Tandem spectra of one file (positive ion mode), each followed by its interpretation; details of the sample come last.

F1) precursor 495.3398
(128.0730 | 132),(128.1101 | 220),(166.1607 | 147),(183.1883 | 400),(184.1915 | 106),(189.1247 | 106) (C8H17N2O3+),(192.1396 | 178) (C12H18NO+),(210.1513 | 194),(255.1696 | 999) (C13H23N2O3+),(256.1719 | 235),(320.2184 | 124),(331.2227 | 151) (C16H31N2O5+),(333.2397 | 205) (C16H33N2O5+),(334.2351 | 183),(432.3074 | 231),(433.3107 | 137),(477.3305 | 410) (C27H45N2O5+ (loss of H2O)),(495.3426 | 102) (C27H47N2O6+ (precursor))
Call: Best ion formula, uncertain: C27H47N2O6+. (p = 0.83). It comes off at 331 s.

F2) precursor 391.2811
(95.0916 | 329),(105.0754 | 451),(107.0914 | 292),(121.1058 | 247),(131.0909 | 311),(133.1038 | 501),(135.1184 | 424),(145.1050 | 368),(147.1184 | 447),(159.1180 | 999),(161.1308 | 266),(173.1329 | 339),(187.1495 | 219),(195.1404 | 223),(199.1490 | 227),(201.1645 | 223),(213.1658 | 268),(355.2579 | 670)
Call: The ion is C24H39O4+. Some main peaks are unassigned, so the spectrum may be mixed. It comes off at 342 s.

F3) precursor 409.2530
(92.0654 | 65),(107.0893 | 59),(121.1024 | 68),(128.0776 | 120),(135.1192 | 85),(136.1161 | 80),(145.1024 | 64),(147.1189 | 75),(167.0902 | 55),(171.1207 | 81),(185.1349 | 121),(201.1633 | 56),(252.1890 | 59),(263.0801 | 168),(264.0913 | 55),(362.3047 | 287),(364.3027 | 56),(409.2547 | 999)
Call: Low-mass fragments fit 145.1024 C11H13+, 121.1024 C9H13+. It comes off at 324 s.

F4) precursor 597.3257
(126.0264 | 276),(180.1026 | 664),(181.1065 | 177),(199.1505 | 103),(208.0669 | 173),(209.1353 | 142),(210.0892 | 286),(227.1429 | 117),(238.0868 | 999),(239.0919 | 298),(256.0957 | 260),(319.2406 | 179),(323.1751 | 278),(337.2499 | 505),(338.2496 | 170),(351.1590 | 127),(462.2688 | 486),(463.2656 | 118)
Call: Not annotated. It comes off at 326 s.

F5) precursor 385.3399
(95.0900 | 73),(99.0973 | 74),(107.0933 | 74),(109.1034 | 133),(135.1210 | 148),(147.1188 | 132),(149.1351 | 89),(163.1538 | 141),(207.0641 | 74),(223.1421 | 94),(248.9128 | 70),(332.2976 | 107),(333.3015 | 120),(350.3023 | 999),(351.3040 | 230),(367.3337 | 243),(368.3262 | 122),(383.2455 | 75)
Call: Best ion formula, uncertain: C22H45N2O3+. This scan alone may not settle the call. It comes off at 326 s.

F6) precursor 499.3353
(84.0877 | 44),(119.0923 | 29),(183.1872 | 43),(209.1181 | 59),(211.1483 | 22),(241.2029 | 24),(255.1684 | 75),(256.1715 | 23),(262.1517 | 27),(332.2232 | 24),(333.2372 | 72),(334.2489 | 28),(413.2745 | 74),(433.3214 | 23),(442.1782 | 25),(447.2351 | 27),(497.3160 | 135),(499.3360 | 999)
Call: No annotation. It comes off at 331 s.

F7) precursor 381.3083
(93.0752 | 207),(105.0737 | 180),(123.0847 | 382),(131.0862 | 287) (C10H11+),(135.0821 | 393),(145.1021 | 272) (C11H13+),(147.0833 | 192),(149.0990 | 197),(151.0762 | 918) (C9H11O2+),(161.0971 | 168) (C11H13O+),(163.0768 | 999) (C10H11O2+),(164.0765 | 166),(173.0964 | 211) (C12H13O+),(175.1138 | 277),(275.2009 | 403),(292.2245 | 263),(346.2739 | 529) (C22H36NO2+ (loss of H2O + NH3)),(347.2792 | 165)
Call: Best ion formula, uncertain: C22H41N2O3+. The call may need more than this one scan. (p = 0.67). It comes off at 324 s.

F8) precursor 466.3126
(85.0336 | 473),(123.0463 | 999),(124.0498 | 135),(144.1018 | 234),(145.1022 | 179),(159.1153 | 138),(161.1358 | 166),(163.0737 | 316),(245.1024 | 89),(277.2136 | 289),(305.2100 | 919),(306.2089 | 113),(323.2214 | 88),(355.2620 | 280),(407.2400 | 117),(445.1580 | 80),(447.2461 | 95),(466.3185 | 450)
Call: Likely formula C26H43NO6 ([M+H]+, ion C26H44NO6+). It comes off at 323 s.

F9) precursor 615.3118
(146.0574 | 44),(180.1027 | 55) (C10H14NO2+),(202.0840 | 536),(203.0867 | 87),(281.1593 | 33),(313.1515 | 999),(314.1573 | 127),(315.1673 | 99),(325.1524 | 458),(326.1524 | 81),(327.1636 | 26),(337.2522 | 28),(357.2800 | 27),(462.2659 | 24),(484.2496 | 31),(490.2281 | 33),(491.2303 | 25),(615.3171 | 119) (C33H44N4NaO6+ (precursor))
Call: [M+Na]+ of C33H44N4O6, probably Urobilinogen, CCC1=C(C)C(Cc2[nH]c(Cc3[nH]c(CC4NC(=O)C(C)=C4CC)c(C)c3CCC(=O)O)c(CCC(=O)O)c2C)NC1=O. Class: Tetrapyrroles and derivatives. (p = 0.71). It comes off at 334 s.
Ranked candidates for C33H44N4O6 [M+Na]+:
- Urobilinogen, CCC1=C(C)C(Cc2[nH]c(Cc3[nH]c(CC4NC(=O)C(C)=C4CC)c(C)c3CCC(=O)O)c(CCC(=O)O)c2C)NC1=O (71%)
- CCC1=C(C)C(Cc2[nH]c(Cc3[nH]c(CC4NC(=O)C(CC)=C4C)c(C)c3CCC(=O)O)c(CCC(=O)O)c2C)NC1=O (8%)
- something else (21%)

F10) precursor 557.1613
(109.0344 | 56),(116.0738 | 58),(120.0850 | 74),(142.9394 | 54),(145.0308 | 163),(165.0536 | 41),(166.0872 | 76),(169.0507 | 176) (C8H9O4+),(177.0560 | 999) (C10H9O3+),(178.0666 | 40),(225.2000 | 64),(269.2235 | 178),(270.2243 | 46),(271.2013 | 40),(277.0885 | 48),(297.2166 | 68),(337.2480 | 46),(555.3255 | 68)
Call: Best ion formula, uncertain: C26H30NaO12+. (p = 0.55). It comes off at 318 s.

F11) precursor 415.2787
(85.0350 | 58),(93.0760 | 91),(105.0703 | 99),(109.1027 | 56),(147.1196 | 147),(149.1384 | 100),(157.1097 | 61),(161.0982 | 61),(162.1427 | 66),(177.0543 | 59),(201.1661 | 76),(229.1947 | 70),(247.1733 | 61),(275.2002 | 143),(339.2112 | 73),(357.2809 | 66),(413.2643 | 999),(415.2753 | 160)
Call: Best ion formula, uncertain: C24H40NaO4+. It comes off at 340 s.

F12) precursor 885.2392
(147.0510 | 51),(177.0590 | 130),(178.0605 | 48),(229.1521 | 41),(258.1111 | 40) (C12H18O6+•),(329.0790 | 55),(343.0754 | 210),(344.0847 | 52),(355.2667 | 55),(373.2761 | 44) (C24H37O3+),(431.2712 | 40),(461.2929 | 40),(477.2473 | 43),(496.2801 | 52),(536.2247 | 52),(579.1447 | 96),(597.1648 | 48),(885.2438 | 999) (C40H46NaO21+ (precursor))
Call: Likely COc1cc(C=CC(=O)OCC2OC(COC(C)=O)(OC3OC(COC(C)=O)C(OC(C)=O)C(O)C3OC(C)=O)C(OC(=O)C=Cc3ccc(O)c(OC)c3)C2O)ccc1O or a close isomer (C40H46O21, [M+Na]+). Class: Carboxylic acids and derivatives. This scan alone may not settle the call. (p = 0.90). It comes off at 319 s.
Ranked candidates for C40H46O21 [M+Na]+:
- COc1cc(C=CC(=O)OCC2OC(COC(C)=O)(OC3OC(COC(C)=O)C(OC(C)=O)C(O)C3OC(C)=O)C(OC(=O)C=Cc3ccc(O)c(OC)c3)C2O)ccc1O (16%)
- COc1cc(C=CC(=O)OCC2OC(COC(C)=O)(OC3OC(COC(C)=O)C(O)C(OC(C)=O)C3OC(C)=O)C(OC(=O)C=Cc3ccc(O)c(OC)c3)C2O)ccc1O (9%)
- COc1cc(C=CC(=O)OCC2OC(COC(C)=O)(OC3OC(COC(C)=O)C(OC(C)=O)C(OC(C)=O)C3O)C(OC(=O)C=Cc3ccc(O)c(OC)c3)C2O)ccc1O (5%)
- COc1cc(C=CC(=O)OCC2OC(CO)(OC3OC(COC(C)=O)C(OC(C)=O)C(O)C3OC(C)=O)C(OC(=O)C=Cc3ccc(OC(C)=O)c(OC)c3)C2O)ccc1O (in silico) (4%)
- something else (66%)

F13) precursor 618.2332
(148.0065 | 718) (C4H6NO3S+),(202.0840 | 215) (C10H13NNaO2+),(230.0437 | 190),(313.1459 | 375),(315.1666 | 355) (C12H27O9+),(316.1674 | 165),(356.2595 | 175),(395.2527 | 413),(475.9751 | 195),(484.2540 | 203),(502.2546 | 999),(520.2808 | 300),(521.2657 | 297),(522.2698 | 163),(523.2606 | 198) (C24H43O10S+ (loss of C2H2NNaS)),(536.2477 | 227),(538.2776 | 243),(540.0011 | 297)
Call: Best ion formula, uncertain: C26H45NNaO10S2+. Class: Steroids and steroid derivatives. (p = 0.75). It comes off at 325 s.

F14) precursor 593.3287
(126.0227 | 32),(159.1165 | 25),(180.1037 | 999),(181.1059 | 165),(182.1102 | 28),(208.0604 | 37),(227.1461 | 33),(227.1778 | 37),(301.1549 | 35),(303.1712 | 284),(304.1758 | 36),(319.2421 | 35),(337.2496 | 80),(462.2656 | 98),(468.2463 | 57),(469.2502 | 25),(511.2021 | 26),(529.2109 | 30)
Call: Best ion formula, uncertain: C33H45N4O6+. This scan alone may not settle the call. It comes off at 330 s.

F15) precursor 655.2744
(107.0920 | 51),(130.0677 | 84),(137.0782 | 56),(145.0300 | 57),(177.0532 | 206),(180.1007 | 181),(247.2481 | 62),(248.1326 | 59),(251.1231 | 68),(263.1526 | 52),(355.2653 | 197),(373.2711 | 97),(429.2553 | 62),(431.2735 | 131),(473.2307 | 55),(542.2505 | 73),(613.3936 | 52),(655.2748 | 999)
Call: Best ion formula, uncertain: C36H39N4O8+. This scan alone may not settle the call. It comes off at 322 s.

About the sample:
Organism: Mus musculus
Instrument: maXis 4G
Preparation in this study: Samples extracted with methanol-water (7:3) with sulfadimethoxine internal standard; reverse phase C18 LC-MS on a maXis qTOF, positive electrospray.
Time: time point 3
Treatment: taurocholic acid gavage
Material: feces
Extract: methanol-water (7:3)
Title: Bile acids gavage experiment
